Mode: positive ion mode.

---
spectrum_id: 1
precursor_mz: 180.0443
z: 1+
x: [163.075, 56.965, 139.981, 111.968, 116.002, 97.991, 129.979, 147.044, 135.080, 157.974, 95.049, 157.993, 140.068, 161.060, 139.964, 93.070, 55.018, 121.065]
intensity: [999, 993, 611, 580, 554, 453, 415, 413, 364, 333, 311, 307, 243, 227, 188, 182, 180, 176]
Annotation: By mass alone: 55.018 C3H3O+. No formula scored well. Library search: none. RT 2.4 min.

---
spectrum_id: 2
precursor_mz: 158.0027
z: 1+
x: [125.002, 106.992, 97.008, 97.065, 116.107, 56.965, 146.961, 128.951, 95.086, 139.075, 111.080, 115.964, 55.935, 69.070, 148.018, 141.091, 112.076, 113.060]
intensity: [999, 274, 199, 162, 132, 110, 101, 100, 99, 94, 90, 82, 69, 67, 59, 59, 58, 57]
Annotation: No formula scored well. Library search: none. RT 2.4 min.

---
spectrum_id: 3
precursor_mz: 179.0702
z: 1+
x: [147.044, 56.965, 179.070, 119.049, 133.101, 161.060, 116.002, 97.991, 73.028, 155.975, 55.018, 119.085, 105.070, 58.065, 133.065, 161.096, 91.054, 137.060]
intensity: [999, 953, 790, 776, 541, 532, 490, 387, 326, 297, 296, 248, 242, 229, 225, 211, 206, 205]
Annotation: Precursor loses H2O to 161.060, CH4O to 147.044, C2H4O2 to 119.049, C2H2O3 to 105.070. By mass alone: 137.060 C8H9O2+, 119.085 C9H11+, 105.070 C8H9+, 91.054 C7H7+, 73.028 C3H5O2+, 58.065 C3H8N+, 55.018 C3H3O+. Possible markers: 91.054 (benzyl or tropylium). No formula scored well. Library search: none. RT 2.4 min.

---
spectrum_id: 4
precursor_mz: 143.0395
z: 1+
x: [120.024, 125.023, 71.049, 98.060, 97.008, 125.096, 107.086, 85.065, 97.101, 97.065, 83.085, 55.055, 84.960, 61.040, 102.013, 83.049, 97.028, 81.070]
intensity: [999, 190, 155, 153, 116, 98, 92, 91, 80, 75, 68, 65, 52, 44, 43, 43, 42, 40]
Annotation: By mass alone: 98.060 C5H8NO+, 97.065 C6H9O+, 71.049 C4H7O+. No formula scored well. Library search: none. RT 2.4 min.

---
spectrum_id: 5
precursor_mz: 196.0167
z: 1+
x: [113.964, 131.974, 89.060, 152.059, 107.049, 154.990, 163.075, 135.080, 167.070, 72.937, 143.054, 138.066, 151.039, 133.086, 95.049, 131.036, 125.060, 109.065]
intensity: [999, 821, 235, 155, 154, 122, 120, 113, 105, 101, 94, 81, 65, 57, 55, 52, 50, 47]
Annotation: Reads as iron adduct ion (FeC6H10N3O+). RT 2.4 min.

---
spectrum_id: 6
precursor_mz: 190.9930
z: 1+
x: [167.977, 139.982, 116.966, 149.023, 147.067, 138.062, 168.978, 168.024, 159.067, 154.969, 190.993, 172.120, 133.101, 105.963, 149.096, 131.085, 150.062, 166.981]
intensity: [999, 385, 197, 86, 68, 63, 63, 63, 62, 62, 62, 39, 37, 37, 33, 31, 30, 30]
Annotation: Reads as inorganic or metal-containing ion. RT 2.5 min.

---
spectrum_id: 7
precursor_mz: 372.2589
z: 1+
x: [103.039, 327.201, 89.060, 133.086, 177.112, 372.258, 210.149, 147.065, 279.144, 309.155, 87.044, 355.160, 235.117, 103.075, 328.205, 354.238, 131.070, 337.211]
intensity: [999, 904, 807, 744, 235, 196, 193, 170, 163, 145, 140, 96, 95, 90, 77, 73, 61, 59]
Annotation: C16H38NO8+; most likely C16H34O8 as [M+NH4]+. No structure assigned. RT 2.5 min.
Peak assignments: 372.258 precursor | 327.201 C14H31O8+ (loss of C2H7N) | 177.112 C8H17O4+ | 147.065 C6H11O4+ | 133.086 C6H13O3+ | 131.070 C6H11O3+ | 103.075 C5H11O2+ | 103.039 C4H7O3+ | 89.060 C4H9O2+ | 87.044 C4H7O2+
Possible structures for C16H34O8 [M+NH4]+ (probability): CCOCCOCCOCCOCCOCCOCCOCCO 13% | none of these 87%

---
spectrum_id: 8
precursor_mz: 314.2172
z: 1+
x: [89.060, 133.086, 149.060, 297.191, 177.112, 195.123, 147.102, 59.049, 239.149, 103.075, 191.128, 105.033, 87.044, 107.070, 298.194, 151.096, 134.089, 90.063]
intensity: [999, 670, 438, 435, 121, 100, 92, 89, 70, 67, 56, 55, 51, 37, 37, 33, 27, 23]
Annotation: Tentatively hexaethylene glycol monomethyl ether, COCCOCCOCCOCCOCCOCCO (C13H28O7, [M+NH4]+). Class: Organooxygen compounds. RT 2.5 min.
Peak assignments: 297.191 C13H29O7+ (loss of NH3) | 239.149 C10H23O6+ (loss of C3H9NO) | 195.123 C8H19O5+ | 149.060 C9H9O2+ | 147.102 C7H15O3+ | 133.086 C6H13O3+ | 105.033 C7H5O+ | 103.075 C5H11O2+ | 89.060 C4H9O2+ | 87.044 C4H7O2+ | 59.049 C3H7O+
Possible structures for C13H28O7 [M+NH4]+ (probability): hexaethylene glycol monomethyl ether, COCCOCCOCCOCCOCCOCCO 70% | none of these 30%

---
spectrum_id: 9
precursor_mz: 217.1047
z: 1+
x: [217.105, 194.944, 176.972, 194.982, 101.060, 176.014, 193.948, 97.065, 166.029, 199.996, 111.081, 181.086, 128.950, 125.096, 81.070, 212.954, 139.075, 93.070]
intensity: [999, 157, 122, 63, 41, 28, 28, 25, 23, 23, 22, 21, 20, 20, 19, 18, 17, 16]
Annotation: By mass alone: 93.070 C7H9+, 81.070 C6H9+. No formula scored well. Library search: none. RT 2.5 min.

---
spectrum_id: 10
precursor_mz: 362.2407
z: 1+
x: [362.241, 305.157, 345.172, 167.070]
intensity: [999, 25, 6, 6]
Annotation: Ion formula probably C18H33N3NaO3+. Another ion of the same compound would help confirm this. RT 2.5 min.

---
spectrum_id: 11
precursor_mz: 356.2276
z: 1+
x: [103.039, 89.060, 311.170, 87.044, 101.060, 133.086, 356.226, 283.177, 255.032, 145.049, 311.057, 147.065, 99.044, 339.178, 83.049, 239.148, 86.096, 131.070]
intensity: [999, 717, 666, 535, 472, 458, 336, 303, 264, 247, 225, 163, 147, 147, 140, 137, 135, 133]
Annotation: C15H34NO8+; most likely C15H30O8 as [M+NH4]+. No structure assigned. RT 2.5 min.
Peak assignments: 356.226 precursor | 311.170 C13H27O8+ (loss of C2H7N) | 239.148 C10H23O6+ | 147.065 C6H11O4+ | 145.049 C6H9O4+ | 133.086 C6H13O3+ | 131.070 C6H11O3+ | 103.039 C4H7O3+ | 101.060 C5H9O2+ | 99.044 C5H7O2+ | 89.060 C4H9O2+ | 87.044 C4H7O2+ | 83.049 C5H7O+

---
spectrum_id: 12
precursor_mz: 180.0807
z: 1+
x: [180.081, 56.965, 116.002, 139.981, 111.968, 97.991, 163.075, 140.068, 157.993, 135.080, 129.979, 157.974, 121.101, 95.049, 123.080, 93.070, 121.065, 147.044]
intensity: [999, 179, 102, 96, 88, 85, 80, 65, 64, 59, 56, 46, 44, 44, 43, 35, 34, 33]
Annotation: No formula scored well. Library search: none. RT 2.6 min.

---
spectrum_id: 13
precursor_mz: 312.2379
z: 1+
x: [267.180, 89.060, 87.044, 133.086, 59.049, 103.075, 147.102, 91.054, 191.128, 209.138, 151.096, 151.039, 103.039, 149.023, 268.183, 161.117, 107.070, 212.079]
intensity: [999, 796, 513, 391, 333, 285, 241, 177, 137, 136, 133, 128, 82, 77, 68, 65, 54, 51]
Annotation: C14H34NO6+; most likely C14H30O6 as [M+NH4]+. No structure assigned. A better scan would help confirm this. RT 2.6 min.
Peak assignments: 267.180 C12H27O6+ (loss of C2H7N) | 209.138 C9H21O5+ | 161.117 C8H17O3+ | 151.096 C6H15O4+ | 147.102 C7H15O3+ | 133.086 C6H13O3+ | 107.070 C4H11O3+ | 103.075 C5H11O2+ | 103.039 C4H7O3+ | 91.054 C7H7+ | 89.060 C4H9O2+ | 87.044 C4H7O2+ | 59.049 C3H7O+

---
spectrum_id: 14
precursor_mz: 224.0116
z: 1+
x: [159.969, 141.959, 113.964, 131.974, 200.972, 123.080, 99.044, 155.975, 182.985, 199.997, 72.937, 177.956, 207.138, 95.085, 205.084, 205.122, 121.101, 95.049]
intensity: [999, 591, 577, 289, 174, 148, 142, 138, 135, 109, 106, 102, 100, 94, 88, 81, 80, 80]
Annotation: Reads as iron adduct ion (FeC7H10N3O2+). RT 2.6 min.

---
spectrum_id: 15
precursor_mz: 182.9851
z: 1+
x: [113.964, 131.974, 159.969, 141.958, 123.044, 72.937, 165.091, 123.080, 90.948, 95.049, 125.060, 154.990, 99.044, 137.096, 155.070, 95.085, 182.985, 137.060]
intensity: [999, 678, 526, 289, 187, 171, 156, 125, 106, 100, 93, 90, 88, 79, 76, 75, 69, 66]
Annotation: Reads as iron adduct ion (FeC5H7N2O2+). A better scan would help confirm this. RT 2.6 min.

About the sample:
Source given for the study: built environment
Acquired on: Q Exactive
Study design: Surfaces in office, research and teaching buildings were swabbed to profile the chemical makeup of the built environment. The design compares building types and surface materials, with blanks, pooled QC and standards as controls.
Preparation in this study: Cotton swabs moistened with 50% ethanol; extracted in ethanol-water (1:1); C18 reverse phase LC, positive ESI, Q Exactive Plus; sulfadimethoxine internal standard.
Material: concrete surface swab
Setting: research building
Method: C18 positive ESI Q Exactive Plus
Surface location: floor_lab
Extract: 50% ethanol
Title: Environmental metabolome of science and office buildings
